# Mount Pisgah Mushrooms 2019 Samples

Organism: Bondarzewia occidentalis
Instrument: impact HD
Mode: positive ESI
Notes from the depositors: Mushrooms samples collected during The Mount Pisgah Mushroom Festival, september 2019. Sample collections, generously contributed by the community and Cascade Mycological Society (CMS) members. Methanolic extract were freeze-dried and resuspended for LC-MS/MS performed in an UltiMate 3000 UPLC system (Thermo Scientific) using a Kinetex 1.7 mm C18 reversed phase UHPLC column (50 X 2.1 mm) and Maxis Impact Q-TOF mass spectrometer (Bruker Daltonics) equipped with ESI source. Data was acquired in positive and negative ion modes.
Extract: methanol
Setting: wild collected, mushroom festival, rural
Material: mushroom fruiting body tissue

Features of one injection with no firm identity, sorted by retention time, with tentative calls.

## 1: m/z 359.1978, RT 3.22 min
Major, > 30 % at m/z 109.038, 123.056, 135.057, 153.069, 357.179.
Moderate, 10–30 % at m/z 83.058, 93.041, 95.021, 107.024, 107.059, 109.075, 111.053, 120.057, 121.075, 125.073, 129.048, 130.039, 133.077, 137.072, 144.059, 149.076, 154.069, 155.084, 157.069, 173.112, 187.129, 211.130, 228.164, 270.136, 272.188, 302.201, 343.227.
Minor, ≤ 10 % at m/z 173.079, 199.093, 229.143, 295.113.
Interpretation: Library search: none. Formula: undetermined. By mass alone: 123.056 C6H7N2O+, 121.075 C7H9N2+.

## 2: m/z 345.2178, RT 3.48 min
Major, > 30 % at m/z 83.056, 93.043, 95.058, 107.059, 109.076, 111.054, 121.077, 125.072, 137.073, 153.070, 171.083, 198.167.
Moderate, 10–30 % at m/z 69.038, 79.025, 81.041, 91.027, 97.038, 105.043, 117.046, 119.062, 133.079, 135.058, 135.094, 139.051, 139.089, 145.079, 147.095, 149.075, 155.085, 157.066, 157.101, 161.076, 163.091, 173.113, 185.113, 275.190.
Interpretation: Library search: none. Formula: undetermined. By mass alone: 157.101 C12H13+, 155.085 C12H11+, 125.072 C6H9N2O+, 111.054 C5H7N2O+, 109.076 C6H9N2+.

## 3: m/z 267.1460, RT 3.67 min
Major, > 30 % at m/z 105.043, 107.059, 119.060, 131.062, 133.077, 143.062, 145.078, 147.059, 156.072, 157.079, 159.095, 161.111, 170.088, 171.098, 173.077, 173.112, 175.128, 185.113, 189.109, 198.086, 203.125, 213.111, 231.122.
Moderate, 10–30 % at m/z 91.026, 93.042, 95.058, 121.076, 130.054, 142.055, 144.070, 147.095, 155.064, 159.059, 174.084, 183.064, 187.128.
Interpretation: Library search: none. Formula: undetermined. By mass alone: 121.076 C7H9N2+, 119.060 C7H7N2+.

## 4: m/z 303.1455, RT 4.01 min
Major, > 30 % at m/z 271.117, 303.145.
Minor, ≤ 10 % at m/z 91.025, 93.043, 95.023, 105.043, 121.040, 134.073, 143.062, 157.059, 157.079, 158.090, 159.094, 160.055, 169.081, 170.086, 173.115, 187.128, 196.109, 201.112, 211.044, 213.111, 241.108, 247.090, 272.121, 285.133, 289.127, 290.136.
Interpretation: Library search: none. Formula candidates: C14H23O7+, score 0.70. If right, neutral C14H22O7, [M+H]+.

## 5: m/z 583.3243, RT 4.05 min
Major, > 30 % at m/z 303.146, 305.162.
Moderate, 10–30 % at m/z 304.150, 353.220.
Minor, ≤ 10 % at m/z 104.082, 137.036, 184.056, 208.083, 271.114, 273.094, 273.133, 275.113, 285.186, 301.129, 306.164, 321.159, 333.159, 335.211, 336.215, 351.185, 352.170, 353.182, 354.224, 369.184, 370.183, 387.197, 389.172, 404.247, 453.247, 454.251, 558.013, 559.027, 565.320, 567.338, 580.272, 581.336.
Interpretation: Ion formula probably C32H48NaO8+. A better scan would help confirm this.

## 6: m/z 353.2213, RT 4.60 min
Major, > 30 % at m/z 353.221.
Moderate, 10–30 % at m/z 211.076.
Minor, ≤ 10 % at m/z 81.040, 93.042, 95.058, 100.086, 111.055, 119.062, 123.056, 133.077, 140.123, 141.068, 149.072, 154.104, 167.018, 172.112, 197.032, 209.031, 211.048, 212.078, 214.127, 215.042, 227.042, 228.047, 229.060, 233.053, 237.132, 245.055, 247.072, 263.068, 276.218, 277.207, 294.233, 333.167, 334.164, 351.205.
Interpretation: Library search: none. Formula: undetermined. By mass alone: 172.112 C12H14N+, 111.055 C5H7N2O+.

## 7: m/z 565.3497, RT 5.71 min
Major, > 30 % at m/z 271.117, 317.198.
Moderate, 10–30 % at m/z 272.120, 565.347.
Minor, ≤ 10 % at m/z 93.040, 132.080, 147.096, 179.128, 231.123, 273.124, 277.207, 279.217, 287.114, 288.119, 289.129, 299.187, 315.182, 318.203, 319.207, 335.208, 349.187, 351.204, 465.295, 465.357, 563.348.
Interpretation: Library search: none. Formula candidates: C30H49N2O8+, score 0.20.

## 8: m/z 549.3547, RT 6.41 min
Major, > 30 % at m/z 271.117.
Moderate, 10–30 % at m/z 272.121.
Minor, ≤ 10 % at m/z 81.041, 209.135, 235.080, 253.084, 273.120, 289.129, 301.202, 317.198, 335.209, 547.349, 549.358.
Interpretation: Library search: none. Formula candidates: C30H49N2O7+, score 0.38.
